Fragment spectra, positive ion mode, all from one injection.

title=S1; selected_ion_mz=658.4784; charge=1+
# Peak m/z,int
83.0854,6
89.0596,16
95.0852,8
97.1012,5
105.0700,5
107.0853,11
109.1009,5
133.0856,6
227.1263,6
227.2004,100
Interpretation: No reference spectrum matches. Ranked ion formulas (unconfirmed): C38H64N3O6+, score 0.21. Fragments with one fitting formula: 133.0856 C6H13O3+, 109.1009 C8H13+, 107.0853 C8H11+, 105.0700 C8H9+, 95.0852 C7H11+, 89.0596 C4H9O2+, 83.0854 C6H11+. Possible markers: 89.0596 (polyethylene glycol unit). It comes off at 375 s.

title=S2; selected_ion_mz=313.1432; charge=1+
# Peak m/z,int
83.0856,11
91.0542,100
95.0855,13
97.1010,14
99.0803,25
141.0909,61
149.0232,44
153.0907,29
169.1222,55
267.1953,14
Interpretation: Likely Benzyl butyl phthalate, CCCCOC(=O)c1ccccc1C(=O)OCc1ccccc1 or a close isomer (C19H20O4, [M+H]+). Likely class: Benzene and substituted derivatives. It comes off at 374 s.
Candidates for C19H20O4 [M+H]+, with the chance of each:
- 0.81 Benzyl butyl phthalate, CCCCOC(=O)c1ccccc1C(=O)OCc1ccccc1
- 0.19 other

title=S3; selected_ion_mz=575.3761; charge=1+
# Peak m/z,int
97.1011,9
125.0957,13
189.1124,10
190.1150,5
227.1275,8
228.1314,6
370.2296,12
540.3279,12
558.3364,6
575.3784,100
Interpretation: Assigned ions: 227.1275 C12H19O4+, 189.1124 C9H17O4+, 97.1011 C7H13+. Likely C=C(CCC1OC(CC(C)CC)C(C)C1CS(=O)(=O)c1ccccc1)C(C)CC1CCC2OC(C)CC2(CC)O1 (C34H54O5S, [M+H]+). It comes off at 376 s.
Candidates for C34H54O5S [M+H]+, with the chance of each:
- 0.70 C=C(CCC1OC(CC(C)CC)C(C)C1CS(=O)(=O)c1ccccc1)C(C)CC1CCC2OC(C)CC2(CC)O1
- 0.30 other

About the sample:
Study organism: Homo sapiens
MS platform: Q Exactive
Study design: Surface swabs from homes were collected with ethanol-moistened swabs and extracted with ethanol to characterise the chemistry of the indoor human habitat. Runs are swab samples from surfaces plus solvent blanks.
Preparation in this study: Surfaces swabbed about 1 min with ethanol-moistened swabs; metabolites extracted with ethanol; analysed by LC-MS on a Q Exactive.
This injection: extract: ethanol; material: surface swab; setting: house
Study: Homechem LCMS data
Repository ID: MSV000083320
